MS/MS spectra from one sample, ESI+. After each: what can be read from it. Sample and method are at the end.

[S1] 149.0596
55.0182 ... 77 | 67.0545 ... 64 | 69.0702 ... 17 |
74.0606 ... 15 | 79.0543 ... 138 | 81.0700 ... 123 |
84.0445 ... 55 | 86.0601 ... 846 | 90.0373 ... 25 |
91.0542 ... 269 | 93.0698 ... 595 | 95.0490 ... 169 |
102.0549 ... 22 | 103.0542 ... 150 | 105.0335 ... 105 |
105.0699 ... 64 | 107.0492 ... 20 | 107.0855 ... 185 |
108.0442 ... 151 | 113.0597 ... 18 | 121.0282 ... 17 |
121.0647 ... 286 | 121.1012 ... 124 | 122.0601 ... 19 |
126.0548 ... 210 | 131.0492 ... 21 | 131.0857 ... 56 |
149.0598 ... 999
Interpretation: The ion is C9H9O2+. Confidence 0.99. Observed at 3.5 min.
Peak formulas, by exact mass: 55.0182 = C3H3O+ loss of C6H6O; 67.0545 = C5H7+ loss of C4H2O2; 79.0543 = C6H7+ loss of C3H2O2; 91.0542 = C7H7+ loss of C2H2O2; 93.0698 = C7H9+ loss of C2O2; 95.0490 = C6H7O+ loss of C3H2O; 103.0542 = C8H7+ loss of CH2O2; 105.0335 = C7H5O+ loss of C2H4O; 105.0699 = C8H9+ loss of CO2; 121.0647 = C8H9O+ loss of CO; 149.0598 = precursor

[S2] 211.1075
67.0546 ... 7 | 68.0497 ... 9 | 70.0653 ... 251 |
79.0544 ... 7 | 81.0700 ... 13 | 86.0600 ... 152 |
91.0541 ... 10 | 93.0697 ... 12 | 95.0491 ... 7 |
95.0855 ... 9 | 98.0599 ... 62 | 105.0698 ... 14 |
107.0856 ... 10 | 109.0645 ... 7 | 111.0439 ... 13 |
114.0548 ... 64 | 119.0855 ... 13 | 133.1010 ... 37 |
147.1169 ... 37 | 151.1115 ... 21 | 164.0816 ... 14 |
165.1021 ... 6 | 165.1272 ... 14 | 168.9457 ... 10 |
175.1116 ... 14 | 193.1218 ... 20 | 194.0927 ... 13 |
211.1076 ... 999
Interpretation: [M+H]+ of C10H14N2O3; a weak lead is Cyclic-Pro-hyp, O=C1C2CC(O)CN2C(=O)C2CCCN12 or something close to it. Class: Carboxylic acids and derivatives. Confidence 0.58. Observed at 3.5 min.
Candidates for C10H14N2O3 [M+H]+, with the chance of each: Cyclic-Pro-hyp, O=C1C2CC(O)CN2C(=O)C2CCCN12, p=58%; none of these, p=42%
Peak formulas, by exact mass: 70.0653 = C4H8N+; 81.0700 = C6H9+; 86.0600 = C4H8NO+; 91.0541 = C7H7+; 93.0697 = C7H9+; 98.0599 = C5H8NO+; 105.0698 = C8H9+; 107.0856 = C8H11+; 111.0439 = C6H7O2+; 114.0548 = C5H8NO2+ loss of C5H7NO; 119.0855 = C9H11+ loss of CH4N2O3; 211.1076 = precursor

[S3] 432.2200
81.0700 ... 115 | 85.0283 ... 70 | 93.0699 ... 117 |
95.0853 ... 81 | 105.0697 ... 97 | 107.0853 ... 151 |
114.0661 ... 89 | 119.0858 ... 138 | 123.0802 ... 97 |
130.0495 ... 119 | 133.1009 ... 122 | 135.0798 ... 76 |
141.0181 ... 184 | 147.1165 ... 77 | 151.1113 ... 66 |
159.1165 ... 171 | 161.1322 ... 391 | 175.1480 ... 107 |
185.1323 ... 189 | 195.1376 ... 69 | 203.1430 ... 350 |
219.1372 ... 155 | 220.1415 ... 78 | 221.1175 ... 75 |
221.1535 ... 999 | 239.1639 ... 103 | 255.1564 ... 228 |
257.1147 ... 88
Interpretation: Likely formula C20H30O9 ([M+NH4]+, ion C20H34NO9+). Confidence 0.77. Observed at 3.5 min.
Peak formulas, by exact mass: 81.0700 = C6H9+; 85.0283 = C4H5O2+; 93.0699 = C7H9+; 95.0853 = C7H11+; 105.0697 = C8H9+; 107.0853 = C8H11+; 119.0858 = C9H11+; 123.0802 = C8H11O+; 133.1009 = C10H13+; 135.0798 = C9H11O+; 141.0181 = C6H5O4+; 147.1165 = C11H15+; 151.1113 = C10H15O+; 159.1165 = C12H15+; 161.1322 = C12H17+; 175.1480 = C13H19+; 185.1323 = C14H17+; 195.1376 = C12H19O2+; 203.1430 = C14H19O+; 219.1372 = C14H19O2+; 221.1175 = C13H17O3+; 221.1535 = C14H21O2+; 239.1639 = C14H23O3+

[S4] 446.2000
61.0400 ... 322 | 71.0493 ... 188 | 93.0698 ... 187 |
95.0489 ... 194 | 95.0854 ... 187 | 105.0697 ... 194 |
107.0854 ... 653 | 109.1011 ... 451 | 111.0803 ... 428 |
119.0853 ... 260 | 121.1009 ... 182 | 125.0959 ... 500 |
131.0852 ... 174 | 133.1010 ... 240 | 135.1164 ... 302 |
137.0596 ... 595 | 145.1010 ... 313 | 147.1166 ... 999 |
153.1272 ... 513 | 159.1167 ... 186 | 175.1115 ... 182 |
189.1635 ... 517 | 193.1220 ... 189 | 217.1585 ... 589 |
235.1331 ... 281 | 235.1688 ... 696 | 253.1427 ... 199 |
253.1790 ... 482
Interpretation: Likely formula C20H28O10 ([M+NH4]+, ion C20H32NO10+). Confidence 0.80. Observed at 3.5 min.
Peak formulas, by exact mass: 71.0493 = C4H7O+; 93.0698 = C7H9+; 95.0489 = C6H7O+; 95.0854 = C7H11+; 105.0697 = C8H9+; 107.0854 = C8H11+; 109.1011 = C8H13+; 111.0803 = C7H11O+; 119.0853 = C9H11+; 121.1009 = C9H13+; 125.0959 = C8H13O+; 131.0852 = C10H11+; 133.1010 = C10H13+; 135.1164 = C10H15+; 137.0596 = C8H9O2+; 145.1010 = C11H13+; 147.1166 = C11H15+; 153.1272 = C10H17O+; 159.1167 = C12H15+; 175.1115 = C12H15O+; 189.1635 = C14H21+; 193.1220 = C12H17O2+; 217.1585 = C15H21O+; 235.1331 = C14H19O3+; 235.1688 = C15H23O2+; 253.1427 = C14H21O4+; 253.1790 = C15H25O3+

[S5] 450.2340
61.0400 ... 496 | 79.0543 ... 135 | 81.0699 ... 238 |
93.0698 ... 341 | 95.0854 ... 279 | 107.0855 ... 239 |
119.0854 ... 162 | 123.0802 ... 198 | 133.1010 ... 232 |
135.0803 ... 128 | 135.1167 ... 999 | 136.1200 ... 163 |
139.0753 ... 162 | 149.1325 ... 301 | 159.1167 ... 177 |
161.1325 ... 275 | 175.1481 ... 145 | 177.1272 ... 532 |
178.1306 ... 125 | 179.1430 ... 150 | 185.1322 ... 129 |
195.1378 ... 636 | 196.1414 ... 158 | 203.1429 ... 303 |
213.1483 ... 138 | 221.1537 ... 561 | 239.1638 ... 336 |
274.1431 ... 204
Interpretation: Likely formula C20H32O10 ([M+NH4]+, ion C20H36NO10+). This scan alone may not settle the call. Confidence 0.73. Observed at 3.6 min.
Peak formulas, by exact mass: 79.0543 = C6H7+; 81.0699 = C6H9+; 93.0698 = C7H9+; 95.0854 = C7H11+; 107.0855 = C8H11+; 119.0854 = C9H11+; 123.0802 = C8H11O+; 133.1010 = C10H13+; 135.0803 = C9H11O+; 135.1167 = C10H15+; 139.0753 = C8H11O2+; 149.1325 = C11H17+; 159.1167 = C12H15+; 161.1325 = C12H17+; 175.1481 = C13H19+; 177.1272 = C12H17O+; 179.1430 = C12H19O+; 185.1322 = C14H17+; 195.1378 = C12H19O2+; 203.1429 = C14H19O+; 213.1483 = C12H21O3+; 221.1537 = C14H21O2+; 239.1638 = C14H23O3+

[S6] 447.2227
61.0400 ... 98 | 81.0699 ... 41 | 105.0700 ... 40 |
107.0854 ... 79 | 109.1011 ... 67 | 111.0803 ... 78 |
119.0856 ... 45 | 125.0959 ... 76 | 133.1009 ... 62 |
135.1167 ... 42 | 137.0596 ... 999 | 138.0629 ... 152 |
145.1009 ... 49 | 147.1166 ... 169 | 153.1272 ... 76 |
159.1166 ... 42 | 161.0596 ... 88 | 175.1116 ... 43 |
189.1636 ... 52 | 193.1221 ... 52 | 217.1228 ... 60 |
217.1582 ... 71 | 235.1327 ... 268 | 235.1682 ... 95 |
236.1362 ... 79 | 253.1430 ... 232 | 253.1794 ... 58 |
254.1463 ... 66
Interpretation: Likely formula C21H34O10 ([M+H]+, ion C21H35O10+). Confidence 0.78. Observed at 3.6 min.
Peak formulas, by exact mass: 81.0699 = C6H9+; 107.0854 = C8H11+; 109.1011 = C8H13+; 111.0803 = C7H11O+; 119.0856 = C9H11+; 125.0959 = C8H13O+; 133.1009 = C10H13+; 135.1167 = C10H15+; 137.0596 = C8H9O2+; 145.1009 = C11H13+; 147.1166 = C11H15+; 153.1272 = C10H17O+; 159.1166 = C12H15+; 161.0596 = C10H9O2+; 175.1116 = C12H15O+; 189.1636 = C14H21+; 193.1221 = C12H17O2+; 217.1228 = C14H17O2+; 217.1582 = C15H21O+; 235.1327 = C14H19O3+; 235.1682 = C15H23O2+; 253.1430 = C14H21O4+; 253.1794 = C15H25O3+

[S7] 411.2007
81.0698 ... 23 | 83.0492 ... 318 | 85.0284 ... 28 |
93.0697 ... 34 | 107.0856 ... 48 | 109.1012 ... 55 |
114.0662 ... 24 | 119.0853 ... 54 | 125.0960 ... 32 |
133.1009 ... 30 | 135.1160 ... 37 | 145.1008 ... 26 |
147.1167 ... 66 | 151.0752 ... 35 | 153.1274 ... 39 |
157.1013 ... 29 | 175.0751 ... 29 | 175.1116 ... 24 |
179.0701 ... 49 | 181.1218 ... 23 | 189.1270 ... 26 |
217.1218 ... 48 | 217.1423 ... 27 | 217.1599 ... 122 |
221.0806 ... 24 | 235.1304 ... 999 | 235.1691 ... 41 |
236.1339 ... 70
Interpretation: Best ion formula, uncertain: C21H31O8+. This scan alone may not settle the call. Much of the strong signal is not assigned to this ion. Observed at 3.6 min.

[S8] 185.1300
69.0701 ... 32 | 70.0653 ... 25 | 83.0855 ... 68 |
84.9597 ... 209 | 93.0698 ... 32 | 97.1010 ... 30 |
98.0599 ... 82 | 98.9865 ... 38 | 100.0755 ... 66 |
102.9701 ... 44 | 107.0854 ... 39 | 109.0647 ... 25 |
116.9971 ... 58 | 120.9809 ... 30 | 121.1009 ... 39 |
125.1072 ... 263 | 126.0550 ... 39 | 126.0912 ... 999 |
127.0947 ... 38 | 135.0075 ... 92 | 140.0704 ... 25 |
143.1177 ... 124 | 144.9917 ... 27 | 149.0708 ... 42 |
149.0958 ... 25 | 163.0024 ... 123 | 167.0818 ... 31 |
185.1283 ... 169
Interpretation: Likely formula C9H16N2O2 ([M+H]+, ion C9H17N2O2+). Confidence 0.89. Observed at 3.6 min.
Peak formulas, by exact mass: 83.0855 = C6H11+; 98.0599 = C5H8NO+ loss of C4H9NO; 100.0755 = C5H10NO+ loss of C4H7NO; 125.1072 = C7H13N2+ loss of C2H4O2; 126.0912 = C7H12NO+ loss of C2H5NO; 143.1177 = C7H15N2O+ loss of C2H2O; 185.1283 = precursor

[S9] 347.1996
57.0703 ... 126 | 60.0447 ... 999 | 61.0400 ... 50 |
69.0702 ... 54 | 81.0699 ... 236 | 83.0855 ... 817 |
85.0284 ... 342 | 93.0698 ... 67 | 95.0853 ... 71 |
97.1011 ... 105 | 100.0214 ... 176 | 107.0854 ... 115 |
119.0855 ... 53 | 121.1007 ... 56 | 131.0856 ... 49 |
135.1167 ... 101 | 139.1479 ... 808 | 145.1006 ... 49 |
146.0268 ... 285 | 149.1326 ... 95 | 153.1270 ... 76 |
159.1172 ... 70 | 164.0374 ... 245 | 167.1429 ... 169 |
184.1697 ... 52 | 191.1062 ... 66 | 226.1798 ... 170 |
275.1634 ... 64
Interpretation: Ranked ion formulas (unconfirmed): C16H31N2O4S+ (97% of fragment height). If right, neutral C16H30N2O4S, [M+H]+. Assuming C16H31N2O4S+: fragments: 226.1798 C13H24NO2+, 184.1697 C11H22NO+, 167.1429 C11H19O+, 164.0374 C5H10NO3S+, 159.1172 C12H15+, 153.1270 C10H17O+, 149.1326 C11H17+, 146.0268 C5H8NO2S+, 145.1006 C11H13+, 139.1479 C10H19+, 135.1167 C10H15+, 131.0856 C10H11+, 121.1007 C9H13+, 119.0855 C9H11+, 107.0854 C8H11+, 100.0214 C4H6NS+, 97.1011 C7H13+, 95.0853 C7H11+, 93.0698 C7H9+, 85.0284 C4H5O2+, 83.0855 C6H11+, 81.0699 C6H9+, 69.0702 C5H9+, 60.0447 C2H6NO+, 57.0703 C4H9+. Observed at 3.6 min.

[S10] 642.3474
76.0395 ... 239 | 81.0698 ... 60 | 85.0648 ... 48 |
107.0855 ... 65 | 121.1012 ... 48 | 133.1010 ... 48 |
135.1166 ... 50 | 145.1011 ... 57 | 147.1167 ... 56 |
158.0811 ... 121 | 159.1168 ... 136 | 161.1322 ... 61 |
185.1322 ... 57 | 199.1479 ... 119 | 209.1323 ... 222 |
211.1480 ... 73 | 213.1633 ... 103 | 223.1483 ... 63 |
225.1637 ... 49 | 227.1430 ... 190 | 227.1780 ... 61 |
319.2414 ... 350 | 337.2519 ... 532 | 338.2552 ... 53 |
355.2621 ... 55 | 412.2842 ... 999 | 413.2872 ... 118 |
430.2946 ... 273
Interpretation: [M+H]+ of C32H51NO12; a weak lead is CC(CCC(=O)NCC(=O)O)C1CCC2C3C(O)CC4CC(OC5OC(C(=O)O)C(O)C(O)C5O)CCC4(C)C3CC(O)C12C or something close to it. Confidence 0.52. Observed at 3.6 min.
Candidates for C32H51NO12 [M+H]+, with the chance of each: CC(CCC(=O)NCC(=O)O)C1CCC2C3C(O)CC4CC(OC5OC(C(=O)O)C(O)C(O)C5O)CCC4(C)C3CC(O)C12C, p=19%; CC(CCC(=O)NCC(=O)O)C1CCC2C3CCC4CC(OC5OC(C(=O)O)C(O)C(O)C5O)CC(O)C4(C)C3CC(O)C12C, p=4%; CC(CCC(=O)NCC(=O)O)C1CCC2C3C(O)CC4CC(O)CCC4(C)C3CC(OC3OC(C(=O)O)C(O)C(O)C3O)C12C (in silico), p=3%; none of these, p=74%
Peak formulas, by exact mass: 76.0395 = C2H6NO2+; 81.0698 = C6H9+; 85.0648 = C5H9O+; 107.0855 = C8H11+; 121.1012 = C9H13+; 133.1010 = C10H13+; 135.1166 = C10H15+; 145.1011 = C11H13+; 147.1167 = C11H15+; 158.0811 = C7H12NO3+; 159.1168 = C12H15+; 161.1322 = C12H17+; 185.1322 = C14H17+; 199.1479 = C15H19+; 209.1323 = C16H17+; 211.1480 = C16H19+; 213.1633 = C16H21+; 223.1483 = C17H19+; 225.1637 = C17H21+; 227.1430 = C16H19O+; 227.1780 = C17H23+; 319.2414 = C24H31+; 337.2519 = C24H33O+; 355.2621 = C24H35O2+; 412.2842 = C26H38NO3+; 430.2946 = C26H40NO4+

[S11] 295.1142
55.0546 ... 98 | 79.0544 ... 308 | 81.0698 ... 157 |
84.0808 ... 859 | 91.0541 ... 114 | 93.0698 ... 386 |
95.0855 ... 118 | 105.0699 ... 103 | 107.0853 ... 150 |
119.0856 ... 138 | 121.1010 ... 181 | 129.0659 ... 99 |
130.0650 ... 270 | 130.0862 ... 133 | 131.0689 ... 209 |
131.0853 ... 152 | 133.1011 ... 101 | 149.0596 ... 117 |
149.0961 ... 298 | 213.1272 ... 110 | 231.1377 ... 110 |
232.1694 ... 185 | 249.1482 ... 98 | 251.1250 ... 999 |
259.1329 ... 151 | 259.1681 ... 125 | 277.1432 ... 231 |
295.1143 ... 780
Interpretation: Neutral losses: CO2 to 251.1250. Fragments with one fitting formula: 149.0961 C10H13O+, 133.1011 C10H13+, 131.0853 C10H11+, 130.0862 C6H12NO2+, 129.0659 C5H9N2O2+, 121.1010 C9H13+, 119.0856 C9H11+, 107.0853 C8H11+, 105.0699 C8H9+, 95.0855 C7H11+, 93.0698 C7H9+, 91.0541 C7H7+, 84.0808 C5H10N+, 81.0698 C6H9+, 79.0544 C6H7+, 55.0546 C4H7+. Commonly read as 84.0808 (lysine or pipecolate immonium), though other structures fit. Ranked ion formulas (unconfirmed): C11H15N6O4+ (83% of fragment height). Observed at 3.6 min.

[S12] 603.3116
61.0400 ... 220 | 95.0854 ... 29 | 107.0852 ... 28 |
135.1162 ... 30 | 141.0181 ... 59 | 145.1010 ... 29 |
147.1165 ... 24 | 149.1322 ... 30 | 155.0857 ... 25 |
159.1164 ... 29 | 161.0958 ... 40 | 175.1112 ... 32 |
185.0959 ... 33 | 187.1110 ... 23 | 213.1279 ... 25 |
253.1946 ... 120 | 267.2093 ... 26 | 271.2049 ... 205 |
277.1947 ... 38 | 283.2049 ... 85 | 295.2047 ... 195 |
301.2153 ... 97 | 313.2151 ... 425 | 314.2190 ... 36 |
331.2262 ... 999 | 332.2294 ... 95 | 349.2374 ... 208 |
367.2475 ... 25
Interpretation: Ranked ion formulas (unconfirmed): C28H47N2O12+ (100% of fragment height). Observed at 3.6 min.

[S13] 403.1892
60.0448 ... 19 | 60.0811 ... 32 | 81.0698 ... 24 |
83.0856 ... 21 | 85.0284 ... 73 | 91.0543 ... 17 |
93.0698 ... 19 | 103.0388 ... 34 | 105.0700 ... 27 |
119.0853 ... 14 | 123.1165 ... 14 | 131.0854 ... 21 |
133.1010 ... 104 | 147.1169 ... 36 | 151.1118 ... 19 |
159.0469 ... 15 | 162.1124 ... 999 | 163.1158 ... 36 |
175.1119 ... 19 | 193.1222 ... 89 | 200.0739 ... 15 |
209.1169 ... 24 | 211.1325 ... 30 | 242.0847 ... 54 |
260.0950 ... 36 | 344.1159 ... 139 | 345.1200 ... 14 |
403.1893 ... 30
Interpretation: Neutral losses: C3H9N to 344.1159. Fragments with one fitting formula: 162.1124 C7H16NO3+, 133.1010 C10H13+, 85.0284 C4H5O2+. Ranked ion formulas (unconfirmed): C18H31N2O6S+ (100% of fragment height). Observed at 3.6 min.

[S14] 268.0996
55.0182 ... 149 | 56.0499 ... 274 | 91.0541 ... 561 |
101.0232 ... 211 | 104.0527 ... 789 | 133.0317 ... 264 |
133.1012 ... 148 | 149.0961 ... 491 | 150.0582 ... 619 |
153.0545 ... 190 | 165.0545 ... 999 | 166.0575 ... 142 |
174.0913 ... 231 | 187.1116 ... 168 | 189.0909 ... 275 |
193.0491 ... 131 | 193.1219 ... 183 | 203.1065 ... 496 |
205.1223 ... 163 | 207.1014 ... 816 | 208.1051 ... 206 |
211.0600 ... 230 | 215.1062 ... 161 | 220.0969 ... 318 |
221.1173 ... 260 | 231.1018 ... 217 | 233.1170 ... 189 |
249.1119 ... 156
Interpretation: Likely formula C13H17NO3S ([M+H]+, ion C13H18NO3S+). Class: Carboxylic acids and derivatives. This scan alone may not settle the call. Confidence 0.89. Observed at 3.6 min.
Candidates for C13H17NO3S [M+H]+, with the chance of each: N-phenylacetyl-methionine, CSCCC(NC(=O)Cc1ccccc1)C(=O)O, p=18%; none of these, p=82%
Peak formulas, by exact mass: 55.0182 = C3H3O+; 56.0499 = C3H6N+; 91.0541 = C7H7+; 101.0232 = C4H5O3+; 104.0527 = C4H10NS+; 133.0317 = C5H9O2S+; 133.1012 = C10H13+; 149.0961 = C10H13O+; 150.0582 = C5H12NO2S+; 153.0545 = C8H9O3+; 165.0545 = C9H9O3+; 174.0913 = C11H12NO+ loss of C2H6O2S; 187.1116 = C13H15O+ loss of H3NO2S; 189.0909 = C12H13O2+ loss of CH5NOS; 193.1219 = C12H17O2+ loss of CHNOS; 203.1065 = C13H15O2+ loss of H3NOS; 205.1223 = C13H17O2+ loss of HNOS; 207.1014 = C12H15O3+ loss of CH3NS; 220.0969 = C12H14NO3+ loss of CH4S; 221.1173 = C13H17O3+ loss of HNS

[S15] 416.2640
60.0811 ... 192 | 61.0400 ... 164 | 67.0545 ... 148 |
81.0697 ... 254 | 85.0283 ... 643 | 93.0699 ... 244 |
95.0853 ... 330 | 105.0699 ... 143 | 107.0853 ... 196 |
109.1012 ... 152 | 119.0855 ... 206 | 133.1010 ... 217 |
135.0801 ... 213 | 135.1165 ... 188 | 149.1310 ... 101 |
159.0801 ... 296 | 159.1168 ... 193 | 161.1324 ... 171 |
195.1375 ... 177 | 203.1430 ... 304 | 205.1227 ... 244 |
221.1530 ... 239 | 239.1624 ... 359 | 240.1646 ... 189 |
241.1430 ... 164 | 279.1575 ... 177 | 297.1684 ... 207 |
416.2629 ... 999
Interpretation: Best ion formula, uncertain: C21H38NO7+. Confidence 0.63. Observed at 3.6 min.
Peak formulas, by exact mass: 60.0811 = C3H10N+; 67.0545 = C5H7+; 81.0697 = C6H9+; 85.0283 = C4H5O2+; 93.0699 = C7H9+; 95.0853 = C7H11+; 105.0699 = C8H9+; 107.0853 = C8H11+; 109.1012 = C8H13+; 119.0855 = C9H11+; 133.1010 = C10H13+; 135.0801 = C9H11O+; 135.1165 = C10H15+; 159.0801 = C11H11O+; 159.1168 = C12H15+; 161.1324 = C12H17+; 195.1375 = C12H19O2+; 203.1430 = C14H19O+; 205.1227 = C13H17O2+; 221.1530 = C14H21O2+; 241.1430 = C13H21O4+; 297.1684 = C16H25O5+; 416.2629 = precursor

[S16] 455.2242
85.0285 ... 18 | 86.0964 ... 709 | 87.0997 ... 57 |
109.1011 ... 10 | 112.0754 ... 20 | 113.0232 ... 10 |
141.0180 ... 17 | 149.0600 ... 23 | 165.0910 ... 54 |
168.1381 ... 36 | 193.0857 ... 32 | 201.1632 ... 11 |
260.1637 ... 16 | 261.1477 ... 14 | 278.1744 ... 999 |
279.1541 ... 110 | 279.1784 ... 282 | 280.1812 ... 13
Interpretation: Fragments with one fitting formula: 86.0964 C5H12N+. Commonly read as 86.0964 (leucine or isoleucine immonium), though other structures fit. Observed at 3.6 min.

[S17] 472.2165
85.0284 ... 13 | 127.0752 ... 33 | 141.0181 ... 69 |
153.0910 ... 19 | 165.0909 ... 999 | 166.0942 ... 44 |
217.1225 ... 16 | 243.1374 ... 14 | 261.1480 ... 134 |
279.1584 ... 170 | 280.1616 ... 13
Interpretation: [M+NH4]+ of C22H30O10; probably alpha-CEHC glucuronide, Cc1c(C)c2c(c(C)c1OC1OC(C(=O)O)C(O)C(O)C1O)CCC(C)(CCC(=O)O)O2 or a near isomer. Class: Organooxygen compounds. Confidence 0.86. Observed at 3.6 min.
Candidates for C22H30O10 [M+NH4]+, with the chance of each: alpha-CEHC glucuronide, Cc1c(C)c2c(c(C)c1OC1OC(C(=O)O)C(O)C(O)C1O)CCC(C)(CCC(=O)O)O2, p=36%; none of these, p=64%
Peak formulas, by exact mass: 141.0181 = C6H5O4+; 165.0909 = C10H13O2+; 261.1480 = C16H21O3+; 279.1584 = C16H23O4+

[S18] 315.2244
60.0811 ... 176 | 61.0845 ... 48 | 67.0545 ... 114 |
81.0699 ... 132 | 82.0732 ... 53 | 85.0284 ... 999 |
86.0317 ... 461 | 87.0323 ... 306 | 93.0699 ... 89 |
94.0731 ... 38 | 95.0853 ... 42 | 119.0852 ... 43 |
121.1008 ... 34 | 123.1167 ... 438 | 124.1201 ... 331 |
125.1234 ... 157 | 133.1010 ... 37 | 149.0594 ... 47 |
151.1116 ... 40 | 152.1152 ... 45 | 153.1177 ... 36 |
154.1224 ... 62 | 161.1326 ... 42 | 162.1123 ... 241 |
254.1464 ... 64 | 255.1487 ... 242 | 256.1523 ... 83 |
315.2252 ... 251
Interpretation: Fragments with one fitting formula: 93.0699 C7H9+, 85.0284 C4H5O2+, 81.0699 C6H9+, 67.0545 C5H7+, 60.0811 C3H10N+. Commonly read as 85.0284 (the acylcarnitine marker), though other structures fit. Observed at 3.6 min.

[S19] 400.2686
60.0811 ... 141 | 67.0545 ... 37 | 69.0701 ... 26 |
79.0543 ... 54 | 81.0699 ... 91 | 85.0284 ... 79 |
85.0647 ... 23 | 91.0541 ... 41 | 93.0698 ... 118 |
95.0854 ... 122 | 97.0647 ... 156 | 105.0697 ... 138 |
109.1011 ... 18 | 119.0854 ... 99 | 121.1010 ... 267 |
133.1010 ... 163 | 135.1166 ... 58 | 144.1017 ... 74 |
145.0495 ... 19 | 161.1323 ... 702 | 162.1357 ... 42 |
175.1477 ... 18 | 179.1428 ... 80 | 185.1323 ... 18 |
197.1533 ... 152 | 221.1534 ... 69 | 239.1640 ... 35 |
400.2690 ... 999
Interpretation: Tentatively the lipid CAR 14:2;O2 (C21H37NO6, [M+H]+). Confidence 0.59. Observed at 3.7 min.
Peak formulas, by exact mass: 60.0811 = C3H10N+; 67.0545 = C5H7+; 79.0543 = C6H7+; 81.0699 = C6H9+; 85.0284 = C4H5O2+; 91.0541 = C7H7+; 93.0698 = C7H9+; 95.0854 = C7H11+; 97.0647 = C6H9O+; 105.0697 = C8H9+; 119.0854 = C9H11+; 121.1010 = C9H13+; 133.1010 = C10H13+; 135.1166 = C10H15+; 144.1017 = C7H14NO2+; 161.1323 = C12H17+; 179.1428 = C12H19O+; 197.1533 = C12H21O2+; 221.1534 = C14H21O2+; 239.1640 = C14H23O3+; 400.2690 = precursor

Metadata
Organism or sample type: Homo sapiens
Instrument: Q Exactive
Preparation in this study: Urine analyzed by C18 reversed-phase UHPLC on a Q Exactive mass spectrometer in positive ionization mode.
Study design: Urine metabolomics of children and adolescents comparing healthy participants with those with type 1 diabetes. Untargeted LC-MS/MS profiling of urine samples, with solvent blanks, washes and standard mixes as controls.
Material: urine
Clinical group: type 1 diabetes
Method: C18 RP-UHPLC positive mode, Q Exactive
Study: SEED Grants - - Urine
